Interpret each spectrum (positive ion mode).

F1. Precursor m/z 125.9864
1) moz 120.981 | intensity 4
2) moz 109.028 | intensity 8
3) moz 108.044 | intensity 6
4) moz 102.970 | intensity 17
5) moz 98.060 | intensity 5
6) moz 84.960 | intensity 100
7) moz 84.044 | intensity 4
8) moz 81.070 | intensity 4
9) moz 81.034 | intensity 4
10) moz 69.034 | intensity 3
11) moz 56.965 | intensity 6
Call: Reads as calcium adduct ion (CaC3H4NO2+). It comes off at 0.4 min.

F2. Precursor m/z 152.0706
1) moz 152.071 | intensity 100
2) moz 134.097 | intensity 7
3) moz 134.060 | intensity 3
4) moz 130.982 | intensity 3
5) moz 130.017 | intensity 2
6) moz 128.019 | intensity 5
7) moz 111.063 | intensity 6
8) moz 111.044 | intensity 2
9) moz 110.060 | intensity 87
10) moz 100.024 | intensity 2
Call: Tentatively Acetaminophen, CC(=O)Nc1ccc(O)cc1 (C8H9NO2, [M+H]+). Class: Phenols. It comes off at 0.5 min.
Ranked candidates for C8H9NO2 [M+H]+: Acetaminophen, CC(=O)Nc1ccc(O)cc1: 60% | other: 40%
Assigned peaks: 110.060 C6H8NO+ loss of C2H2O | 152.071 C8H10NO2+ precursor

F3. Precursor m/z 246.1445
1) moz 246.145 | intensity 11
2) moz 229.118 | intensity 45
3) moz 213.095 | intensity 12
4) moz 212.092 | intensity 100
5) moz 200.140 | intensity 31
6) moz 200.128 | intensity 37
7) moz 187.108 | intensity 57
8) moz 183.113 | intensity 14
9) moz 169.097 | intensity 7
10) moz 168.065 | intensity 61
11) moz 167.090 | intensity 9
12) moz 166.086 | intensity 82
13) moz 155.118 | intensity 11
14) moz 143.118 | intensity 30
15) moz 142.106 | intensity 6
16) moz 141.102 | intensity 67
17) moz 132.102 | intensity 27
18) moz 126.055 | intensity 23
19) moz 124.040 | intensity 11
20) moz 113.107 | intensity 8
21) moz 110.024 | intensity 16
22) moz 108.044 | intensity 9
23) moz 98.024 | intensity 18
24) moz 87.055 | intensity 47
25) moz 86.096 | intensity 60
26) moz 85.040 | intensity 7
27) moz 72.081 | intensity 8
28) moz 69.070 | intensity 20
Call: Likely formula C10H19N3O4 ([M+H]+, ion C10H20N3O4+). Class: Carboxylic acids and derivatives. It comes off at 0.5 min.
Ranked candidates for C10H19N3O4 [M+H]+: Asparaginyl-Isoleucine, CCC(C)C(NC(=O)C(N)CC(N)=O)C(=O)O: 18% | Asn-Leu, CC(C)CC(NC(=O)C(N)CC(N)=O)C(=O)O: 4% | other: 78%
Assigned peaks: 69.070 C5H9+ | 72.081 C4H10N+ | 85.040 C3H5N2O+ | 86.096 C5H12N+ | 87.055 C3H7N2O+ | 98.024 C4H4NO2+ | 108.044 C6H6NO+ | 110.024 C5H4NO2+ | 113.107 C6H13N2+ | 124.040 C6H6NO2+ | 126.055 C6H8NO2+ | 132.102 C6H14NO2+ | 141.102 C7H13N2O+ | 143.118 C7H15N2O+ | 155.118 C8H15N2O+ loss of C2H5NO3 | 166.086 C9H12NO2+ loss of CH8N2O2 | 168.065 C8H10NO3+ loss of C2H10N2O | 169.097 C8H13N2O2+ loss of C2H7NO2 | 183.113 C9H15N2O2+ loss of CH5NO2 | 187.108 C8H15N2O3+ loss of C2H5NO | 200.140 C9H18N3O2+ loss of CH2O2 | 229.118 C10H17N2O4+ loss of NH3 | 246.145 C10H20N3O4+ precursor

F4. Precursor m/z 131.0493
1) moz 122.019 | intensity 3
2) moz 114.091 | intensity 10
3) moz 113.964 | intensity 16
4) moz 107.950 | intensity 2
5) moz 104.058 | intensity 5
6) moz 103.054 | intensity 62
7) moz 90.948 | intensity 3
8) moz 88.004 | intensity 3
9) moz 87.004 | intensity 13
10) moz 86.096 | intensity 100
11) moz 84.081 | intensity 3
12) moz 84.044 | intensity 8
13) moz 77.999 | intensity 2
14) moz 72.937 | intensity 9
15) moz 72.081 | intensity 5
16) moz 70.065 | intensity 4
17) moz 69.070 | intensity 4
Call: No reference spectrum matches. No confident formula. Neutral losses: CO to 103.054. Fragments with one fitting formula: 103.054 C8H7+. It comes off at 0.5 min.

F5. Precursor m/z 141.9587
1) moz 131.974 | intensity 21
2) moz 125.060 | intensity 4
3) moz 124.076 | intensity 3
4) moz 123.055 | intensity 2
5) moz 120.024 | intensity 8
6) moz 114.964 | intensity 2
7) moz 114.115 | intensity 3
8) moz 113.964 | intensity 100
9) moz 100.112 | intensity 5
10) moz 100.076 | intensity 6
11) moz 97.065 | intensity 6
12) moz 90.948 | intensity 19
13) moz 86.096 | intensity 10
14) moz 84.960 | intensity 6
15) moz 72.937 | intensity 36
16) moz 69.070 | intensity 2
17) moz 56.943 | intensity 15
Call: Likely inorganic or metal-containing ion. It comes off at 0.6 min.

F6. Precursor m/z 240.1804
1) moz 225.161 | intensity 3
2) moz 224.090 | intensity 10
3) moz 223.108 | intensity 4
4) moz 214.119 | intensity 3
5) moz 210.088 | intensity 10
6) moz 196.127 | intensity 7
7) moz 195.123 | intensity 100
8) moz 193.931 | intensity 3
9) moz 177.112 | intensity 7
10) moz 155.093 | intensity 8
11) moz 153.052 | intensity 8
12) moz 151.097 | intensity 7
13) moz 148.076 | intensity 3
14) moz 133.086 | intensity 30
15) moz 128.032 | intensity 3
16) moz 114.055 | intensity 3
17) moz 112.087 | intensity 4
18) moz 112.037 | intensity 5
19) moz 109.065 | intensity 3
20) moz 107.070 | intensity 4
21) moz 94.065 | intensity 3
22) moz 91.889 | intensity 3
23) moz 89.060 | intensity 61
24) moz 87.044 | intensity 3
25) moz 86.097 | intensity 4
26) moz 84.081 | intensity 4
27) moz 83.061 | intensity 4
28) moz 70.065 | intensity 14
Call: Likely formula C10H22O5 ([M+NH4]+, ion C10H26NO5+). It comes off at 0.6 min.
Ranked candidates for C10H22O5 [M+NH4]+: 3,6,9,12-Tetraoxatetradecan-1-ol, CCOCCOCCOCCOCCO: 32% | other: 68%
Assigned peaks: 89.060 C4H9O2+ | 107.070 C4H11O3+ | 151.097 C6H15O4+ loss of C4H11NO | 177.112 C8H17O4+ loss of C2H9NO | 195.123 C8H19O5+ loss of C2H7N

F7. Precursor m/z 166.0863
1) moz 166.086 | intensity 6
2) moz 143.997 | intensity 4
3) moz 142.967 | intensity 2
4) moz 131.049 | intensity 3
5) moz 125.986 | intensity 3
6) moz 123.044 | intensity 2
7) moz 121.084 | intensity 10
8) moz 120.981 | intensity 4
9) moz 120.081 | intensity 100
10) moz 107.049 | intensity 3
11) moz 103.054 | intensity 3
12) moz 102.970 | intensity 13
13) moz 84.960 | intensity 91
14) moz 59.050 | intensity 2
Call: [M+H]+ of C9H11NO2, probably Phenylalanine, NC(Cc1ccccc1)C(=O)O. Much of the strong signal is not assigned to this ion. It comes off at 0.7 min.

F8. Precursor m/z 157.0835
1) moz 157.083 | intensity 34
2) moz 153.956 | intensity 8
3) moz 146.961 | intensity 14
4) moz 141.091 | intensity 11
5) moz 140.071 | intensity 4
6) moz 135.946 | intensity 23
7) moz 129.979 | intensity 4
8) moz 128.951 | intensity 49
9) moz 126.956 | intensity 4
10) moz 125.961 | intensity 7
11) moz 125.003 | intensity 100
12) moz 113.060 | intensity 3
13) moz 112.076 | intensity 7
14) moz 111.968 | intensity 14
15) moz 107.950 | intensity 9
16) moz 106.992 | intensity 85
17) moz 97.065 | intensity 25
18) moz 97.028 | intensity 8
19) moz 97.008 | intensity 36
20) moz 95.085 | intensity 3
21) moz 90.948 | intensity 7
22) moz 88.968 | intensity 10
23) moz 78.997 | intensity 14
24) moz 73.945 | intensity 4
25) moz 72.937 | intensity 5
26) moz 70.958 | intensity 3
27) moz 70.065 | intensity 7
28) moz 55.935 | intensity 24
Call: Best ion formula, uncertain: C6H14NaO3+. A better scan would help confirm this. Much of the strong signal is not assigned to this ion. It comes off at 0.7 min.

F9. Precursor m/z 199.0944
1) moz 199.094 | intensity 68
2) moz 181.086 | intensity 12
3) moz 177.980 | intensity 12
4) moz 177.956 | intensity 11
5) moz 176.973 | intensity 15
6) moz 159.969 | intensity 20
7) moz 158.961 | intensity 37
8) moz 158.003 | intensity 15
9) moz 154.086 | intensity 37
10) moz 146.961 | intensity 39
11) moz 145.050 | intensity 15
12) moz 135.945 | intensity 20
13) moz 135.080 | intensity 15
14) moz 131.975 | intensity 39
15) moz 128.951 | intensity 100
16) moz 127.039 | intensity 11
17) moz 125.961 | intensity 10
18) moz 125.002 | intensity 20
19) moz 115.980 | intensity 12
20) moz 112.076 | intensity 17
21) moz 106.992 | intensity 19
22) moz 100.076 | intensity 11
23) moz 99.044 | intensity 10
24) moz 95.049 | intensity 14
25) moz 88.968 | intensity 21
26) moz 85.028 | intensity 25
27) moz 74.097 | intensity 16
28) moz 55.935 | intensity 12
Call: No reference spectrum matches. No confident formula. Fragments with one fitting formula: 154.086 C8H12NO2+, 127.039 C6H7O3+, 99.044 C5H7O2+. It comes off at 0.7 min.

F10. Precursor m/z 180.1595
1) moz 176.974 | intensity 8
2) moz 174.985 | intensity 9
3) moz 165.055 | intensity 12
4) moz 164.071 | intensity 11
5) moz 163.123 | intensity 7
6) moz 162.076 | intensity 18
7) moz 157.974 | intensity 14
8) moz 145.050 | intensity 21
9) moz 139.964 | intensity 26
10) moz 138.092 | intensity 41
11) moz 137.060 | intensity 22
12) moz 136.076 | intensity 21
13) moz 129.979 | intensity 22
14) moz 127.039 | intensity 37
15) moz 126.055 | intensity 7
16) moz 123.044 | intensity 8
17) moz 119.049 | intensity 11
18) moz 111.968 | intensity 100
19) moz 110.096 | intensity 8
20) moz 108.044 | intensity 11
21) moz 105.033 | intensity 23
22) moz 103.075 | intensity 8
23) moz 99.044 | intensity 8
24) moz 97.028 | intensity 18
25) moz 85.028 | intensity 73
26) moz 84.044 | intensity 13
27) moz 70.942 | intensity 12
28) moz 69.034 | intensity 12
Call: Likely inorganic or metal-containing ion. A better scan would help confirm this. It comes off at 0.7 min.

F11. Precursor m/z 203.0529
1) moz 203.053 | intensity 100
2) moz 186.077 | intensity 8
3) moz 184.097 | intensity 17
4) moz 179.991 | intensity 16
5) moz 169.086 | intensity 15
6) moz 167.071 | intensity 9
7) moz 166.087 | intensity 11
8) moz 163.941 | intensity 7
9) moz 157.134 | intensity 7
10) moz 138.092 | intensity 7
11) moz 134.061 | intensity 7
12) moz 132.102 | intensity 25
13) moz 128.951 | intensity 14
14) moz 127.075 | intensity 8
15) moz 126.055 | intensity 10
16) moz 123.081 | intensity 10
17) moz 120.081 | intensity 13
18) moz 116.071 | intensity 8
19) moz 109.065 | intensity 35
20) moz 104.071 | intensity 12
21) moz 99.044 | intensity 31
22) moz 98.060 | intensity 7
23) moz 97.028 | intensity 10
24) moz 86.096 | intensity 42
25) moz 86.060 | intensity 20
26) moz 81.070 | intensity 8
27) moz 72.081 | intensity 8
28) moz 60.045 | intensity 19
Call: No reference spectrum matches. No confident formula. Fragments with one fitting formula: 126.055 C6H8NO2+, 98.060 C5H8NO+, 60.045 C2H6NO+. It comes off at 0.7 min.

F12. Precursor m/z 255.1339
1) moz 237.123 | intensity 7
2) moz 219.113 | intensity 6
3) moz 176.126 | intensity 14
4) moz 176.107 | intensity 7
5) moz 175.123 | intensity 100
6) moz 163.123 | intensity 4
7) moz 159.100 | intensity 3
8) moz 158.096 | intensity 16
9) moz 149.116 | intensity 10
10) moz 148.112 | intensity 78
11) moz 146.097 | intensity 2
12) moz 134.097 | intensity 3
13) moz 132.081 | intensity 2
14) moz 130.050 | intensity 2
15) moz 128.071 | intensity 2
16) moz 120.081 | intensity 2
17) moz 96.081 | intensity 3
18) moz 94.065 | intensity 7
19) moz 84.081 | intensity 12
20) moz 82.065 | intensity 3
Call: Tentatively pyrraline, NC(CCCCn1c(C=O)ccc1CO)C(=O)O (C12H18N2O4, [M+H]+). Class: Carboxylic acids and derivatives. It comes off at 0.7 min.
Ranked candidates for C12H18N2O4 [M+H]+: pyrraline, NC(CCCCn1c(C=O)ccc1CO)C(=O)O: 69% | NC(CCCCc1cc(CO)[nH]c1C=O)C(=O)O: 4% | other: 27%
Assigned peaks: 84.081 C5H10N+ | 94.065 C6H8N+ | 148.112 C10H14N+ | 158.096 C11H12N+ loss of CH7NO4 | 175.123 C11H15N2+ loss of CH4O4 | 176.107 C11H14NO+ loss of CH5NO3 | 219.113 C12H15N2O2+ loss of 2 H2O | 237.123 C12H17N2O3+ loss of H2O

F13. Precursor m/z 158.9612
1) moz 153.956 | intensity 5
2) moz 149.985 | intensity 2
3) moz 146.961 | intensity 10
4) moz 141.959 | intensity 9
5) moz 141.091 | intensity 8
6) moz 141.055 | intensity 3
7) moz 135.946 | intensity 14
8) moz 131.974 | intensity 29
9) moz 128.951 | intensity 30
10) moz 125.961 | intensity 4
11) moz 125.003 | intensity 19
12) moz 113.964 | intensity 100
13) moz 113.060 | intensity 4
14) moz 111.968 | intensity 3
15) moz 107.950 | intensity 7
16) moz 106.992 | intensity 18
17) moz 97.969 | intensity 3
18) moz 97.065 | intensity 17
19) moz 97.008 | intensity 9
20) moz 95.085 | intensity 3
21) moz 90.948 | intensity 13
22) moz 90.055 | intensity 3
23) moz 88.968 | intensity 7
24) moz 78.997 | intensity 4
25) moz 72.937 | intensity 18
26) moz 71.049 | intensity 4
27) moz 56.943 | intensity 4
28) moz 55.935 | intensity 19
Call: Likely inorganic or metal-containing ion. It comes off at 0.7 min.

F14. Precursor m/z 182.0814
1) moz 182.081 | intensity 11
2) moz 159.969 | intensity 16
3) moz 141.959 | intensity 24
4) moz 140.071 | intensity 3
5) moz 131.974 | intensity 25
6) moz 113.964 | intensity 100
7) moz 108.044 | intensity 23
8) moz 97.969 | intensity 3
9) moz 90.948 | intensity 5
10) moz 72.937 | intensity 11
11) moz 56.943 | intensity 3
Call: Likely formula C9H11NO3 ([M+H]+, ion C9H12NO3+). Much of the strong signal is not assigned to this ion. It comes off at 0.8 min.

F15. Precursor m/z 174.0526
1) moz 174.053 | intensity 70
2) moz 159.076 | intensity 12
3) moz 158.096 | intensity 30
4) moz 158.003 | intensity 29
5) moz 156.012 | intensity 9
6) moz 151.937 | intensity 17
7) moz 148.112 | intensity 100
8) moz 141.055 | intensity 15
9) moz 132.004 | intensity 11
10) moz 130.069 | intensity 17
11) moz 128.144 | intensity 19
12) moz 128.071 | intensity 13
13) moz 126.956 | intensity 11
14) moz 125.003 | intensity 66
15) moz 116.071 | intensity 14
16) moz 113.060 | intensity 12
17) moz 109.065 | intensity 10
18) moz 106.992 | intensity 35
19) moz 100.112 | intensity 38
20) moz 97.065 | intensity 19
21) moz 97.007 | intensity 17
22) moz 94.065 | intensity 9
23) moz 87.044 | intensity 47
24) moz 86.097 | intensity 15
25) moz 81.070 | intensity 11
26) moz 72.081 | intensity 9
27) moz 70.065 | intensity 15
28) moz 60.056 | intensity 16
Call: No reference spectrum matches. No confident formula. Fragments with one fitting formula: 141.055 C7H9O3+, 113.060 C6H9O2+, 109.065 C7H9O+, 97.065 C6H9O+, 94.065 C6H8N+, 81.070 C6H9+, 70.065 C4H8N+. Often a marker: 70.065 (proline immonium); isomers are possible. It comes off at 0.8 min.

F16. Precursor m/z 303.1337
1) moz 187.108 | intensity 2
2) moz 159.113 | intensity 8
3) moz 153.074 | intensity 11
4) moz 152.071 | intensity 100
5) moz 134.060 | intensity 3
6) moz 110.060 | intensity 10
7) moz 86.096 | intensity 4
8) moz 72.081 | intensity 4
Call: [2M+H]+ of C8H9NO2, probably Acetaminophen, CC(=O)Nc1ccc(O)cc1. Another ion of the same compound would help confirm this. It comes off at 0.8 min.
Assigned peaks: 110.060 C6H8NO+ (*Nc1ccc(O)cc1) | 152.071 C8H10NO2+

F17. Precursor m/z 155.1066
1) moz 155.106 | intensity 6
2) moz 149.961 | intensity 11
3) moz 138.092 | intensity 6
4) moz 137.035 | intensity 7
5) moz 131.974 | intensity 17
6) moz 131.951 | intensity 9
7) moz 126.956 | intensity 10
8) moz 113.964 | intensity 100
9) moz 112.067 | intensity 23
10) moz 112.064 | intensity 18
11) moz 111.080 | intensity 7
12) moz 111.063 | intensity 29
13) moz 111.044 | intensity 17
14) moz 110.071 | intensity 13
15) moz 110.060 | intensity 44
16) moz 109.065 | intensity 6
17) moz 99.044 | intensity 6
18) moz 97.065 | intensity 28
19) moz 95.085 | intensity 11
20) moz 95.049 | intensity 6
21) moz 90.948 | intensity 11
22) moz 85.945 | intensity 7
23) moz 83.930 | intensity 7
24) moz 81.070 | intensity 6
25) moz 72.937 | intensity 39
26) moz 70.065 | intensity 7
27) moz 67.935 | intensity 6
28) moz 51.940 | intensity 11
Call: The ion is C9H15O2+. A better scan would help confirm this. Much of the strong signal is not assigned to this ion. It comes off at 0.8 min.

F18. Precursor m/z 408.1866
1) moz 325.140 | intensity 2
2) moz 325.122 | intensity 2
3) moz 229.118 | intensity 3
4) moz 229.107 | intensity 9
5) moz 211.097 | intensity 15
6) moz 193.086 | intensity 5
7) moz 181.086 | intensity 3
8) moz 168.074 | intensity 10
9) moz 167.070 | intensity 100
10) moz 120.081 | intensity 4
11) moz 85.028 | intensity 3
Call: [M+NH4]+ of C17H26O10; a weak lead is COc1cc(CC(O)CO)cc(OC)c1OC1OC(CO)C(O)C(O)C1O or something close to it. It comes off at 0.8 min.
Ranked candidates for C17H26O10 [M+NH4]+: COc1cc(CC(O)CO)cc(OC)c1OC1OC(CO)C(O)C(O)C1O: 52% | Todatriol glucoside, COc1cc(CC(O)COC2OC(CO)C(O)C(O)C2O)cc(O)c1OC: 10% | COc1cc(CC(O)COC2OC(CO)C(O)C(O)C2O)cc(OC)c1O: 6% | other: 32%
Assigned peaks: 167.070 C9H11O3+ | 193.086 C11H13O3+ | 211.097 C11H15O4+ | 229.107 C11H17O5+

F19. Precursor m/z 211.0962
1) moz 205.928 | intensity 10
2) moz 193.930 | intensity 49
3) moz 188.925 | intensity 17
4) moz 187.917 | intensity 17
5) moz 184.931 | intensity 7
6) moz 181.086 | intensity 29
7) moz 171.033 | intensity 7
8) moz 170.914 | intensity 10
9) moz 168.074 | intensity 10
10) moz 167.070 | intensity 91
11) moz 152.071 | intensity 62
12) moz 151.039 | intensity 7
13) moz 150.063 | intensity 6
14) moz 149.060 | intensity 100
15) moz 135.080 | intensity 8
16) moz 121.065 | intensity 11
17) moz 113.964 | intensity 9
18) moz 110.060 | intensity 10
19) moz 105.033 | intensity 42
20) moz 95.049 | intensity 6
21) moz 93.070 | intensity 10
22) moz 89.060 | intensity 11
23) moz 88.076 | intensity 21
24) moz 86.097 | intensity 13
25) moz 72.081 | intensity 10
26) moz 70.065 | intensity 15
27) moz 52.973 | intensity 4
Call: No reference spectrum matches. No confident formula. Neutral losses: CH2O to 181.086. Fragments with one fitting formula: 152.071 C8H10NO2+, 135.080 C9H11O+, 121.065 C8H9O+, 95.049 C6H7O+, 93.070 C7H9+, 89.060 C4H9O2+, 88.076 C4H10NO+, 72.081 C4H10N+, 70.065 C4H8N+. Often a marker: 70.065 (proline immonium); isomers are possible. It comes off at 0.8 min.
